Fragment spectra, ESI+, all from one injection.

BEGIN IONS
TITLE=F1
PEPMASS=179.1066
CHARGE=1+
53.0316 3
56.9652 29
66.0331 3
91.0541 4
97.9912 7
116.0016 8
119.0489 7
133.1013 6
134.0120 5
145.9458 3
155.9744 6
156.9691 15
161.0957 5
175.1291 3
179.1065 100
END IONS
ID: Composition C11H15O2+; not identified further. This scan alone may not settle the call. RT 2.9 min.

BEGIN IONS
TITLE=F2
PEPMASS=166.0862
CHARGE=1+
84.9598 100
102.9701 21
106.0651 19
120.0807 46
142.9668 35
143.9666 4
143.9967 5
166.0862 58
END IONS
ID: Composition C9H12NO2+; not identified further. Some main peaks are unassigned, so the spectrum may be mixed. RT 3.1 min.

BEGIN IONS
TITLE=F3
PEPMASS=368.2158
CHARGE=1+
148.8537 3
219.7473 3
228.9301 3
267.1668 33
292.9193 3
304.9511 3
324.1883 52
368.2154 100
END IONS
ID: Tentative composition C16H31N3NaO5+. Estimated probability 0.56. RT 2.9 min.
Peak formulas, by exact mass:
- 368.2154 = C16H31N3NaO5+ precursor
- 324.1883 = C14H27N3NaO4+ loss of C2H4O
- 267.1668 = C12H24N2NaO3+

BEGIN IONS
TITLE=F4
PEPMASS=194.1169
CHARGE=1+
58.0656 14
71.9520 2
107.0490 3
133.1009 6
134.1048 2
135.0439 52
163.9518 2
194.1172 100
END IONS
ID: [M]+ of C11H16NO2; best candidate, uncertain: (4-carboxyphenyl)methyl-trimethylazanium, C[N+](C)(C)Cc1ccc(C(=O)O)cc1. Estimated probability 0.56. RT 2.8 min.
Ranked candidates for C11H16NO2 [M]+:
- 56% (4-carboxyphenyl)methyl-trimethylazanium, C[N+](C)(C)Cc1ccc(C(=O)O)cc1
- 6% (3-carboxyphenyl)methyl-trimethylazanium, C[N+](C)(C)Cc1cccc(C(=O)O)c1
- 38% not listed
Peak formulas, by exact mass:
- 194.1172 = C11H16NO2+ precursor
- 135.0439 = C8H7O2+ loss of C3H9N
- 133.1009 = C10H13+ loss of CH3NO2
- 107.0490 = C7H7O+ loss of C4H9NO
- 58.0656 = C3H8N+

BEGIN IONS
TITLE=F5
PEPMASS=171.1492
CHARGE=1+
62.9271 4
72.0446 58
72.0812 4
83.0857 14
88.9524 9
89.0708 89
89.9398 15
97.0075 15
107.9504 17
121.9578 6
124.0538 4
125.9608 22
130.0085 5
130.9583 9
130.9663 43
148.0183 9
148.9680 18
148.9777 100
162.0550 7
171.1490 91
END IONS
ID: Tentative composition C9H19N2O+. RT 3.1 min.

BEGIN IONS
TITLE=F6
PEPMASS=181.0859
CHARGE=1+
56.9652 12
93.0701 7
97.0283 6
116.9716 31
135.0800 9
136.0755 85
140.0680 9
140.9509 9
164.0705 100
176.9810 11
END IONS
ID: Tentative composition C10H13O3+. This scan alone may not settle the call. Some main peaks are unassigned, so the spectrum may be mixed. RT 2.8 min.

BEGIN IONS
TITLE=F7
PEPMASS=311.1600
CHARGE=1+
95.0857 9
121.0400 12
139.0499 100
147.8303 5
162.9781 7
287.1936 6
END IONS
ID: Ranked ion formulas (unconfirmed): C15H23N2O5+ (score 0.64, explains 69%). Top candidate: [M+H]+ of C15H22N2O5. If C15H23N2O5+: fragment formulas: 139.0499 C6H7N2O2+, 121.0400 C6H5N2O+, 95.0857 C7H11+. RT 2.9 min.

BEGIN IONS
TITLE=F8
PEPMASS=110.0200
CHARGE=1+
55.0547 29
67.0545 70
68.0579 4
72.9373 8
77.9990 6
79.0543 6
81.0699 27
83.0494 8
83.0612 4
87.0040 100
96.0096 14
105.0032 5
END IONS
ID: Reads as magnesium adduct ion (MgC2H4N3O+). This scan alone may not settle the call. Estimated probability 0.90. RT 2.8 min.

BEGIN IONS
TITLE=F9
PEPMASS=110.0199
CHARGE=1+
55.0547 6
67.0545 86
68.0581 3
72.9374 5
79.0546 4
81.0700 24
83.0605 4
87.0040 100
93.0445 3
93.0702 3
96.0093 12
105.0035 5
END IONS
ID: Reads as magnesium adduct ion (MgC2H4N3O+). This scan alone may not settle the call. Estimated probability 0.90. RT 3.4 min.

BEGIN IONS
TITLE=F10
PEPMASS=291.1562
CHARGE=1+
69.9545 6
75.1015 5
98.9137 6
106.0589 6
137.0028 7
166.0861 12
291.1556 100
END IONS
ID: Tentative composition C15H24NaO4+. This scan alone may not settle the call. RT 3.2 min.

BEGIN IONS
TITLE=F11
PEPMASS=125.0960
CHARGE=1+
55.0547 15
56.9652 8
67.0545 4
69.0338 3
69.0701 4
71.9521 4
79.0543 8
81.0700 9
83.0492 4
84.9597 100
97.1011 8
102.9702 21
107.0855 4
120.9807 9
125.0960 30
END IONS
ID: C8H13O+; most likely C8H12O as [M+H]+. No structure assigned. Some main peaks are unassigned, so the spectrum may be mixed. RT 3.3 min.

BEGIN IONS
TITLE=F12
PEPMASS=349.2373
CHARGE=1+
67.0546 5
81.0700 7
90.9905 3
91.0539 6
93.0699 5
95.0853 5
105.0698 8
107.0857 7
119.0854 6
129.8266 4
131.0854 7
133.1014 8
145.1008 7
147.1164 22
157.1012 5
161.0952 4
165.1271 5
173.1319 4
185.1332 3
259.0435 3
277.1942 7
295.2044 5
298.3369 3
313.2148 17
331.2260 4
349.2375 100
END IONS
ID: [M+H]+ of C21H32O4; best candidate, uncertain: Alfadolone, CC12CC(=O)C3C(CCC4CC(O)CCC43C)C1CCC2C(=O)CO. Class: Steroids and steroid derivatives. Estimated probability 0.63. RT 3.3 min.
Ranked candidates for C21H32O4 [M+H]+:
- 63% Alfadolone, CC12CC(=O)C3C(CCC4CC(O)CCC43C)C1CCC2C(=O)CO
- 5% CC(=O)C1(O)CCC2C3CCC4CC(O)CCC4(C)C3C(=O)CC21C
- 4% CC12CCC(O)CC1CCC1C2CCC2(C)C1CC1OC12C(=O)CO
- 28% not listed
Peak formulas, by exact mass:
- 349.2375 = C21H33O4+ precursor
- 331.2260 = C21H31O3+ loss of H2O
- 295.2044 = C21H27O+ loss of 3 H2O
- 277.1942 = C21H25+ loss of H8O4
- 185.1332 = C14H17+
- 173.1319 = C13H17+
- 165.1271 = C11H17O+
- 161.0952 = C11H13O+
- 157.1012 = C12H13+
- 147.1164 = C11H15+
- 145.1008 = C11H13+
- 133.1014 = C10H13+
- 131.0854 = C10H11+
- 119.0854 = C9H11+
- 107.0857 = C8H11+
- 105.0698 = C8H9+
- 95.0853 = C7H11+
- 93.0699 = C7H9+
- 91.0539 = C7H7+
- 81.0700 = C6H9+
- 67.0546 = C5H7+

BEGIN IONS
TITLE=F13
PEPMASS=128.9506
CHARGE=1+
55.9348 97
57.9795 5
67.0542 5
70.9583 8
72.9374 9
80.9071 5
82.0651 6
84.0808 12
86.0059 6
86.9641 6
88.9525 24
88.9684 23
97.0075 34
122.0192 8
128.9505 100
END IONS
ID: Reads as inorganic or metal-containing ion. Estimated probability 0.80. RT 3.0 min.

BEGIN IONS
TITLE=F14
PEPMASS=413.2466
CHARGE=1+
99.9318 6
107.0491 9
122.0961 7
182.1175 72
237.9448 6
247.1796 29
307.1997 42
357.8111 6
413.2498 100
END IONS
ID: By mass alone: 122.0961 C8H12N+, 107.0491 C7H7O+. RT 3.4 min.

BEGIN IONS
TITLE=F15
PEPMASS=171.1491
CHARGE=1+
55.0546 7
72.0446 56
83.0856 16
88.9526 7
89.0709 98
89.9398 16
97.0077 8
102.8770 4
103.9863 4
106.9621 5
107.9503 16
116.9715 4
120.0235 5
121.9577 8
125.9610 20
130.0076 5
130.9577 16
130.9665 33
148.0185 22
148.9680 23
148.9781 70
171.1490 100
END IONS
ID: [M+H]+ of C9H18N2O; best candidate, uncertain: 3-Cyclohexyl-1,1-dimethylurea, CN(C)C(=O)NC1CCCCC1. RT 3.5 min.

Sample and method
Sample origin: Rattus norvegicus
Acquired on: Q Exactive
Study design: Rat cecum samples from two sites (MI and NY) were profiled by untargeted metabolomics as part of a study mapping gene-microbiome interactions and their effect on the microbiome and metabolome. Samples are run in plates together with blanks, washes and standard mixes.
Material: cecum
Setting: site NY
Method: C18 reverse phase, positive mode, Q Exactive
Extract: 50% MeOH
Dataset: CMI - SEED - Cecum Metabolomics
Tags: rat, cecum, SEED, CMI
